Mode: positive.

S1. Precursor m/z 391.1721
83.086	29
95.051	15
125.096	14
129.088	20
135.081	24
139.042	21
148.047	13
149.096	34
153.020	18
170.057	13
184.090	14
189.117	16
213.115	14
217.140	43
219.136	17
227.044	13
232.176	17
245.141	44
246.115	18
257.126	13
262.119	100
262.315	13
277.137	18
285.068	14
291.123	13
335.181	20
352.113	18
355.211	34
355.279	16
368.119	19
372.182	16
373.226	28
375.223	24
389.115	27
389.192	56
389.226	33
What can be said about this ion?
Small ions: 149.096 C10H13O+, 135.081 C9H11O+, 125.096 C8H13O+, 83.086 C6H11+. Formula: undetermined. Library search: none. RT = 3.8 min

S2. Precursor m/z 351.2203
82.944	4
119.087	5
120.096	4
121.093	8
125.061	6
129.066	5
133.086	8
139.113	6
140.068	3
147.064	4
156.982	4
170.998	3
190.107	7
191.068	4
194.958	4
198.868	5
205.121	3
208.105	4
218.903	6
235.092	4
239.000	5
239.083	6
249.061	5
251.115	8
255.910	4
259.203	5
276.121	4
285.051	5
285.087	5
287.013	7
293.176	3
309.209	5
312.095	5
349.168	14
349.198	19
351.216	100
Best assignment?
Mass differences fit C2H2O to 309.209. Small ions: 133.086 C6H13O3+, 129.066 C5H9N2O2+. Formula: undetermined. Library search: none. RT = 4.3 min

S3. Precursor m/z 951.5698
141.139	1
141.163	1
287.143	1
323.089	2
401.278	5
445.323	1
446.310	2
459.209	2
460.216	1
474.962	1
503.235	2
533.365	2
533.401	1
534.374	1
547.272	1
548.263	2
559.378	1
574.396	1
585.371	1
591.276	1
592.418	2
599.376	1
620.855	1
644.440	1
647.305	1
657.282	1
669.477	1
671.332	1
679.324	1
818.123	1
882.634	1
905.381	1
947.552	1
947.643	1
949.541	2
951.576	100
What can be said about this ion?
Small ions: 141.163 C10H21+, 141.139 C8H17N2+. Formula: undetermined. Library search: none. RT = 7.7 min

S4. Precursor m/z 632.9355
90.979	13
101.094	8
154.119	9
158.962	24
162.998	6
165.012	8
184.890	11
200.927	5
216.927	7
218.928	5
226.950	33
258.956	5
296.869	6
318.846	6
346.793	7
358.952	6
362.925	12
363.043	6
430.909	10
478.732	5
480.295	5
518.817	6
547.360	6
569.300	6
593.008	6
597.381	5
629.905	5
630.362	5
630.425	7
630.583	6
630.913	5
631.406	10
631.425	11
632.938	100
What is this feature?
Likely inorganic or metal-containing ion. (p = 0.65). RT = 8.4 min

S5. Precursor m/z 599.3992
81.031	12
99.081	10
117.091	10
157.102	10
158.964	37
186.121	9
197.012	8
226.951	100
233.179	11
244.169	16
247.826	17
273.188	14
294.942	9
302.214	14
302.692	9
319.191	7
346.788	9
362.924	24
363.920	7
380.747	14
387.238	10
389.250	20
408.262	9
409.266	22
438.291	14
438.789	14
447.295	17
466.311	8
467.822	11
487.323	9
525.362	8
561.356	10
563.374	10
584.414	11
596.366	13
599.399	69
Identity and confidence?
Small ions: 117.091 C6H13O2+, 99.081 C6H11O+. Formula: undetermined. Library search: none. RT = 9.4 min

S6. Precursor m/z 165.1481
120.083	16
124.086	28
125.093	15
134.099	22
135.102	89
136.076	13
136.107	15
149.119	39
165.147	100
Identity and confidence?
Small ions: 135.102 C6H15O3+. Formula: undetermined. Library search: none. RT = 10.9 min

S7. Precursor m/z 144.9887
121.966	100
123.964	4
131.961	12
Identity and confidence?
Likely inorganic or metal-containing ion. (p = 0.80). RT = 10.9 min

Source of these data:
Organism: Homo sapiens
Acquired on: maXis
Material: feces
Dataset: Danone fermentation study
